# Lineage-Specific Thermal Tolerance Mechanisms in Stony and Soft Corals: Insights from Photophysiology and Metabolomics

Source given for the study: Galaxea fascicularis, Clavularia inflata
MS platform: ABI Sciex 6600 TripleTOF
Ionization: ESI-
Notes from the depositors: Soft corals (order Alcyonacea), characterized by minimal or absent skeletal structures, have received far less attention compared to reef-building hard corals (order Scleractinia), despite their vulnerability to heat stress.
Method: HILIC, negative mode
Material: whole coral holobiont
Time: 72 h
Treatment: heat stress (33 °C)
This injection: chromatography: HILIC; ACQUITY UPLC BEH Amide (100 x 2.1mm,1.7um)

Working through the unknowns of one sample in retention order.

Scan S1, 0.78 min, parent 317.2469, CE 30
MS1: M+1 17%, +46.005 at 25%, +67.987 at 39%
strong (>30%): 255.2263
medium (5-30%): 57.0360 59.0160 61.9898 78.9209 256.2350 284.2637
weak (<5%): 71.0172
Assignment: Ion formula C21H33O2-; adduct and structure open. Another ion of the same compound would help confirm this. Much of the strong signal is not assigned to this ion.

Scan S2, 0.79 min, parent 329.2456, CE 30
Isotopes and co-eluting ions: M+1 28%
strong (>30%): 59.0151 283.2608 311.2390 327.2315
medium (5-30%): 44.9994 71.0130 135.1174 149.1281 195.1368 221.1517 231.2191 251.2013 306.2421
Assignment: Low-mass fragments fit 149.1281 C6H17N2O2-, 71.0130 C3H3O2-, 59.0151 C2H3O2-. No confident formula. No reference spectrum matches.

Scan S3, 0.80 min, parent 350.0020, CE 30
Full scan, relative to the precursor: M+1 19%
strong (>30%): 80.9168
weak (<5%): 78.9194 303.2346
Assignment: Reads as inorganic or metal-containing ion. (p = 0.80)

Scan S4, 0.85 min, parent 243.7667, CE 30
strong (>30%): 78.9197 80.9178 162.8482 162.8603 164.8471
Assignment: Reads as inorganic or metal-containing ion. (p = 0.80)

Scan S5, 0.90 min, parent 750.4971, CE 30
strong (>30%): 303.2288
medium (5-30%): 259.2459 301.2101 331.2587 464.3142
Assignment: Best ion formula, uncertain: C42H73NO8P-. The spectrum may be mixed.

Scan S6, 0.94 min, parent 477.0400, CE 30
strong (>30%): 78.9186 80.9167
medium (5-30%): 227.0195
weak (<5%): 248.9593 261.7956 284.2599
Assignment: Reads as inorganic or metal-containing ion. This scan alone may not settle the call. (p = 0.78) The spectrum may be mixed.

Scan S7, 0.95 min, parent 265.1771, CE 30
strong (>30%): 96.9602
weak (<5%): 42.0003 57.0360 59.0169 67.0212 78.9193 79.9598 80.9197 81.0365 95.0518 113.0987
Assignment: Best ion formula, uncertain: C16H25O3-. Another ion of the same compound would help confirm this. Much of the strong signal is not assigned to this ion. The spectrum may be mixed.

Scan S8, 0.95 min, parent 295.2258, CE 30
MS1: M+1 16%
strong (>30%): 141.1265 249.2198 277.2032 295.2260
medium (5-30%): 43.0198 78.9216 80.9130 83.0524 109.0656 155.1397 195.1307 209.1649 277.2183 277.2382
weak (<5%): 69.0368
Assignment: Ion formula C18H31O3-; adduct and structure open.

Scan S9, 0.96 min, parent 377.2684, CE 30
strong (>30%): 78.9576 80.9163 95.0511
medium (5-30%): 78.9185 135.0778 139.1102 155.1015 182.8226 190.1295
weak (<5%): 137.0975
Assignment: Ion formula C23H37O4-; adduct and structure open. Another ion of the same compound would help confirm this. The spectrum may be mixed.

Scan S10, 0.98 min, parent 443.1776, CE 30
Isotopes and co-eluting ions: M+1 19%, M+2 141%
strong (>30%): 78.9185 [Br-] 80.9177
weak (<5%): 281.2386
Assignment: Best ion formula, uncertain: C22H36BrO4-. (p = 0.51)

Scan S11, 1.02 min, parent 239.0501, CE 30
strong (>30%): 78.9184 159.0921 [C10H11N2- (piece *NCCc1c[nH]c2ccccc12)]
medium (5-30%): 41.0062 57.0363 59.0139 [C2H3O2-] 71.0148 [C3H3O2-] 79.9586 80.9164 83.0168 95.9746 97.0264 143.0319 161.0424 223.0261 239.0514 [C10H11N2O3S- (precursor)]
weak (<5%): 69.0347 74.9931 79.0198 81.0327 113.0244 [C5H5O3-] 115.0410 160.8991
Assignment: [M-H]- of C10H12N2O3S, probably 2-(1H-indol-3-yl)ethylsulfamic acid, O=S(=O)(O)NCCc1c[nH]c2ccccc12. Likely class: Indoles and derivatives. (p = 0.72).
Ranked candidates for C10H12N2O3S [M-H]-: 2-(1H-indol-3-yl)ethylsulfamic acid, O=S(=O)(O)NCCc1c[nH]c2ccccc12 (72%) | other (28%)

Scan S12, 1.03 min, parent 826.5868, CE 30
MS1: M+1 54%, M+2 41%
strong (>30%): 752.5540 [C43H79NO7P-]
medium (5-30%): 765.4809 826.5914 [C46H85NO9P- (precursor)]
weak (<5%): 303.2292 730.5626 751.5295 764.5391 767.5521
Assignment: Probably PC O-36:4, C44H82NO7P, as [M+CH3COO]-. (p = 0.87)

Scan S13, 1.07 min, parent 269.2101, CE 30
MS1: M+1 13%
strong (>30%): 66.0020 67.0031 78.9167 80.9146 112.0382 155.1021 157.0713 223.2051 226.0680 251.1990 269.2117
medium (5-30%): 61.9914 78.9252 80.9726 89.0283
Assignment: Losses from the precursor: H2O to 251.1990, CH2O2 to 223.2051. No confident formula. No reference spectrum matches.

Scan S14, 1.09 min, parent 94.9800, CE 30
strong (>30%): 76.9715 [CHO2S-]
medium (5-30%): 59.9688
weak (<5%): 75.9648 79.9605
Assignment: Ion formula CH3O3S-; adduct and structure open. This scan alone may not settle the call. (p = 0.98).
Ranked candidates for CH4O3S [M-H]-: Methanesulfonic acid, CS(=O)(=O)O (11%) | hydroxymethanesulfinic acid, O=S(O)CO (3%) | sulfanylmethanetriol, OC(O)(O)S (3%) | other (83%)

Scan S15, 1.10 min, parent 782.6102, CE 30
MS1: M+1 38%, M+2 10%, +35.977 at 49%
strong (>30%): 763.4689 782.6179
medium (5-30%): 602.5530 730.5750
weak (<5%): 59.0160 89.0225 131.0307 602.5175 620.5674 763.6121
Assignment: Best ion formula, uncertain: C45H84NO9-.

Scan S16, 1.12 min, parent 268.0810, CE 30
strong (>30%): 65.9984 [C3NO-] 78.9188 112.0381
medium (5-30%): 61.9890 88.0034 [C2H2NO3-]
weak (<5%): 97.0276 113.0210 149.0115
Assignment: Best ion formula, uncertain: C12H14NO6-. Another ion of the same compound would help confirm this. (p = 0.62) The spectrum may be mixed.

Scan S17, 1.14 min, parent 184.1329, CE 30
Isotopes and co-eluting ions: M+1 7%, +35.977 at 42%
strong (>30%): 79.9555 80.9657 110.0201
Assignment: Best ion formula, uncertain: C10H18NO2-. Much of the strong signal is not assigned to this ion.

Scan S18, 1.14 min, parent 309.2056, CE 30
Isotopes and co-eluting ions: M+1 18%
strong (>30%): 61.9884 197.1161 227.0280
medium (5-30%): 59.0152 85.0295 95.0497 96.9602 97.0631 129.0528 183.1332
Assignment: Best ion formula, uncertain: C18H29O4-. This scan alone may not settle the call. Much of the strong signal is not assigned to this ion.

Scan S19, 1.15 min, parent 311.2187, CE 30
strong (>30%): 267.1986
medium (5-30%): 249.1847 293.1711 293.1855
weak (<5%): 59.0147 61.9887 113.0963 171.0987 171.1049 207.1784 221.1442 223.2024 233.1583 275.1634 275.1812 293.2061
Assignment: Tentative formulas, best first: C18H31O4-, score 0.77. Top candidate: [M-H]- of C18H32O4. Assuming C18H31O4-: fragment formulas: 267.1986 C16H27O3-, 249.1847 C16H25O2-. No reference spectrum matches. The spectrum may be mixed.

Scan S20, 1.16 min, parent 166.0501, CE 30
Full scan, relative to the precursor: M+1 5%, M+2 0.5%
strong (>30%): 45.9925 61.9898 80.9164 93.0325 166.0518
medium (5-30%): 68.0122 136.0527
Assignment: Best ion formula, uncertain: C8H8NO3-.

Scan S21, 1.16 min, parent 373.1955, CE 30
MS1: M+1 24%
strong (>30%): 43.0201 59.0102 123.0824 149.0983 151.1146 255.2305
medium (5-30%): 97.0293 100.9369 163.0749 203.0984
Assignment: Best ion formula, uncertain: C20H30NaO5-. Another ion of the same compound would help confirm this.

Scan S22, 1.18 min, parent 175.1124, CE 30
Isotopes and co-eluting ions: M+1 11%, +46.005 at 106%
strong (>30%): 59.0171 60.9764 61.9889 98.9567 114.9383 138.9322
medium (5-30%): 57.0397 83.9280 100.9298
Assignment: Best ion formula, uncertain: C12H15O-. Another ion of the same compound would help confirm this. Much of the strong signal is not assigned to this ion.
